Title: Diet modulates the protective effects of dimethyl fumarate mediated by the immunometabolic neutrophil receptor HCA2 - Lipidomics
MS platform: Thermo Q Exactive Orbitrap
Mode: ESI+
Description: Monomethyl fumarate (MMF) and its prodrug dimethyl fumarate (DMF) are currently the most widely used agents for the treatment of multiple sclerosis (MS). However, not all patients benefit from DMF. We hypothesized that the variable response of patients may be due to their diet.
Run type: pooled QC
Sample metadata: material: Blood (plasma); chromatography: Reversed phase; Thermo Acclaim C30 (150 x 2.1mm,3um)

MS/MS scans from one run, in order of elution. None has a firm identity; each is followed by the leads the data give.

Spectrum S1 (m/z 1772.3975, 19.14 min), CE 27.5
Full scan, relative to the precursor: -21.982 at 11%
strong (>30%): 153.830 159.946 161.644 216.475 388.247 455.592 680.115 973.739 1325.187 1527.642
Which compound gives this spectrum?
Composition C114H188NaO12+; not identified further. Another ion of the same compound would help confirm this. Some main peaks are unassigned, so the spectrum may be mixed.

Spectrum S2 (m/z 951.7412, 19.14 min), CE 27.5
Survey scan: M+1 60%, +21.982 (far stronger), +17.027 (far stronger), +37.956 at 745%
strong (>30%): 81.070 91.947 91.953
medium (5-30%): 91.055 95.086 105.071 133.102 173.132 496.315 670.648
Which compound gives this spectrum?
Best ion formula, uncertain: C63H99O6+. Another ion of the same compound would help confirm this. (p = 0.75)

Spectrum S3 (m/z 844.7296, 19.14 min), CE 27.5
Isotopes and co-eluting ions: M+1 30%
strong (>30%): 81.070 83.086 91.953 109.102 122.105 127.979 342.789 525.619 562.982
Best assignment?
Best ion formula, uncertain: C53H96NO6+. What was isolated is the M+2 isotope of that ion.

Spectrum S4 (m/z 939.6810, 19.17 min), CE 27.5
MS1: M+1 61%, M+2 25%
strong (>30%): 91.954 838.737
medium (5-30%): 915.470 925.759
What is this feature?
Best ion formula, uncertain: C59H96KO6+. Another ion of the same compound would help confirm this. Some main peaks are unassigned, so the spectrum may be mixed.

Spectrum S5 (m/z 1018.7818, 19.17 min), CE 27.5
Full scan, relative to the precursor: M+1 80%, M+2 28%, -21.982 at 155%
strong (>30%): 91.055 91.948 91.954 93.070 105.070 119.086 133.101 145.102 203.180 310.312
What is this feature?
Composition C67H104NO6+; not identified further. This scan alone may not settle the call. (p = 0.96)

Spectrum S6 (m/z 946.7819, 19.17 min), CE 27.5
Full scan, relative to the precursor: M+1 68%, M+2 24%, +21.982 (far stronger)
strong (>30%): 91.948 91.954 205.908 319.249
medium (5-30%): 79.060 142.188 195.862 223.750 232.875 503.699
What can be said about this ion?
Best ion formula, uncertain: C61H104NO6+. This scan alone may not settle the call. Some main peaks are unassigned, so the spectrum may be mixed.

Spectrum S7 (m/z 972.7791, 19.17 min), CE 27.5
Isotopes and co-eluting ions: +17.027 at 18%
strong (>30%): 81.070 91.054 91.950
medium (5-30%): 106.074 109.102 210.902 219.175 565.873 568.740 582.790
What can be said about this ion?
Small ions: 109.102 C8H13+, 91.054 C7H7+, 81.070 C6H9+. Often a marker: 91.054 (benzyl or tropylium); isomers are possible.

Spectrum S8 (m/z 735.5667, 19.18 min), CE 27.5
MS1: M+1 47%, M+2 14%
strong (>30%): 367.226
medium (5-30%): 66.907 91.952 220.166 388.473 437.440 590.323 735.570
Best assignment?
Formula candidates: C44H80O6P+ (score 0.21, explains 54%).
